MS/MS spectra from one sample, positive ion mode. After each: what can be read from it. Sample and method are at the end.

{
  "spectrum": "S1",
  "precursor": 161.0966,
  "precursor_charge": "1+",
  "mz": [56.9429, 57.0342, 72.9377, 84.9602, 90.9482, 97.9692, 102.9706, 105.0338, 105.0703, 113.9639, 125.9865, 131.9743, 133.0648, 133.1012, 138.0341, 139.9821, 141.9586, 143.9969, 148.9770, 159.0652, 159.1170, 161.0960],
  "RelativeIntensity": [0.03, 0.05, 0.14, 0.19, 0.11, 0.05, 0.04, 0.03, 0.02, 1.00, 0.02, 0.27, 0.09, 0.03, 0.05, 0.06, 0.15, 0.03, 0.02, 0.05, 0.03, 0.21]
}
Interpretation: Tentative composition C11H13O+. The call may need more than this one scan. Some main peaks are unassigned, so the spectrum may be mixed. RT = 1018 s

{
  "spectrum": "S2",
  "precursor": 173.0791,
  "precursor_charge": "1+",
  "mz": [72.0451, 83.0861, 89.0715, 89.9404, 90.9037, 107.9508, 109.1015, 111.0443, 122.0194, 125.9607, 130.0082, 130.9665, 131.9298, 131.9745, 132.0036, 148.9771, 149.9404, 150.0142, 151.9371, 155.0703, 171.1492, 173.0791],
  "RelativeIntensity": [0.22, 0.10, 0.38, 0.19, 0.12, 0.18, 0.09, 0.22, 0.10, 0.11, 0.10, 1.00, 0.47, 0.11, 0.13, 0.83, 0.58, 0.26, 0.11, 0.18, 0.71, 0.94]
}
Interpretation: Tentative composition C6H14NaO4+. The call may need more than this one scan. Some main peaks are unassigned, so the spectrum may be mixed. RT = 1017 s

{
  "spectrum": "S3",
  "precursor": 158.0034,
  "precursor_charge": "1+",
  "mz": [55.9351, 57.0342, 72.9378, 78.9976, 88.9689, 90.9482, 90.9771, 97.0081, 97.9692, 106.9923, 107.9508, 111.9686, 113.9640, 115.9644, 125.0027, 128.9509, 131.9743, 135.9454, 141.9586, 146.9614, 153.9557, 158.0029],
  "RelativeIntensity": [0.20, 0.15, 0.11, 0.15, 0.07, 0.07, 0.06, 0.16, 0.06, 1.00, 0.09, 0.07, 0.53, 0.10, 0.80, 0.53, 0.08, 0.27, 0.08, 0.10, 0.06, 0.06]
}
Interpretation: Unknown. RT = 1018 s

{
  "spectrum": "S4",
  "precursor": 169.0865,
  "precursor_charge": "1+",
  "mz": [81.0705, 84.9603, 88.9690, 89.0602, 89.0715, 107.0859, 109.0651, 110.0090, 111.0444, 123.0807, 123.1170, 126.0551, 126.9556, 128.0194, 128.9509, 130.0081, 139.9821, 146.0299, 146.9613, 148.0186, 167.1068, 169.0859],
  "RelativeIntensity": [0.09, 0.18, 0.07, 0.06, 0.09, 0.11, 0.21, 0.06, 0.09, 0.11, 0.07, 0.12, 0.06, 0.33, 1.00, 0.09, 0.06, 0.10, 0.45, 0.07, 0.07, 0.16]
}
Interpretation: Ion C9H13O3+, likely [M+H]+ of C9H12O3; structure open. Some main peaks are unassigned, so the spectrum may be mixed. RT = 1018 s

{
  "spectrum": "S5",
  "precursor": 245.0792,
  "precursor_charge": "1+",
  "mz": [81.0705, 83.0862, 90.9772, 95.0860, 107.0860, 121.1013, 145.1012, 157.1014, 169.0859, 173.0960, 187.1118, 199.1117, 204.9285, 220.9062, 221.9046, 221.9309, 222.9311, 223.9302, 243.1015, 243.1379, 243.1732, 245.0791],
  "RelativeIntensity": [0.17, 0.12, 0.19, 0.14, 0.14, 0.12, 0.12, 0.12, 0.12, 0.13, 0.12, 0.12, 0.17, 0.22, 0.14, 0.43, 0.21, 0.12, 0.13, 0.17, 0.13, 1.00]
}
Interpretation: Ion C12H14NaO4+, likely [M+Na]+ of C12H14O4; structure open. RT = 1020 s

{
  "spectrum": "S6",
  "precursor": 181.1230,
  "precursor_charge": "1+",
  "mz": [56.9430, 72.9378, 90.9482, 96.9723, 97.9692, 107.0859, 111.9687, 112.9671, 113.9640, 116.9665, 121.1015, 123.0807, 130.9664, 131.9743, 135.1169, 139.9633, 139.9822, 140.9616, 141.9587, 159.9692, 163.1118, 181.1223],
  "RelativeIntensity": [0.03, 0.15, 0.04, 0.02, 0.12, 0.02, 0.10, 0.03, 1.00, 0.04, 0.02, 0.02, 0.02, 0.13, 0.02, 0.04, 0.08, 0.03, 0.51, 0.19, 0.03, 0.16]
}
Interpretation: Tentative composition C11H17O2+. The call may need more than this one scan. Some main peaks are unassigned, so the spectrum may be mixed. RT = 1019 s

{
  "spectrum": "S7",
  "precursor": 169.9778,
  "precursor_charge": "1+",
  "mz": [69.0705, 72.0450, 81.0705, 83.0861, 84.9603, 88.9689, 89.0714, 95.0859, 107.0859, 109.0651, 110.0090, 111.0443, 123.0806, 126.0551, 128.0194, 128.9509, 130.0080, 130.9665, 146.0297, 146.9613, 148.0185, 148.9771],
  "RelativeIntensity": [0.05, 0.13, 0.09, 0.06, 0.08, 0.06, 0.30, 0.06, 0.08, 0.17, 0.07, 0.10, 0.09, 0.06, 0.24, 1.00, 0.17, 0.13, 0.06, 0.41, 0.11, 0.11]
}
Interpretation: Reads as iron adduct ion (FeC4H6N2O2+). This scan alone may not settle the call. RT = 1017 s

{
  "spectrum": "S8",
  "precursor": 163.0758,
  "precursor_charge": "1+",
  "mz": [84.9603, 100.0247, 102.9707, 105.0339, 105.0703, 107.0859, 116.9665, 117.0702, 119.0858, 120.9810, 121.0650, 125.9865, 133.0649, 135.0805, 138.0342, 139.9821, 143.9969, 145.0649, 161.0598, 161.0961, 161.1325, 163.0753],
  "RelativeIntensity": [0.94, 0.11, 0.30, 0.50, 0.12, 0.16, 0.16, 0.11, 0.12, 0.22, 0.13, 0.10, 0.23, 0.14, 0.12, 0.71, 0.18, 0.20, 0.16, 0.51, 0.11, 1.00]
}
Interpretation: Ion C10H11O2+, likely [M+H]+ of C10H10O2; structure open. RT = 1018 s

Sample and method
Listed for the study as a whole: Synechococcus, environmental samples
Mass spectrometer: Q Exactive HF-X
Study design: Interlaboratory comparison of LC-MS analysis of marine dissolved organic matter and algal extracts. Runs are replicate injections of DOM samples and blanks from one lab in positive mode.
Preparation in this study: Solid-phase extracted (PPL) marine DOM samples; LC-MS/MS on Q Exactive HF-X, positive ionisation, MS2 acquisition.
Sample: method: positive mode, MS2, Q Exactive HF-X
Title: DOM Interlab-LCMS 2021 - lab 18
Accession: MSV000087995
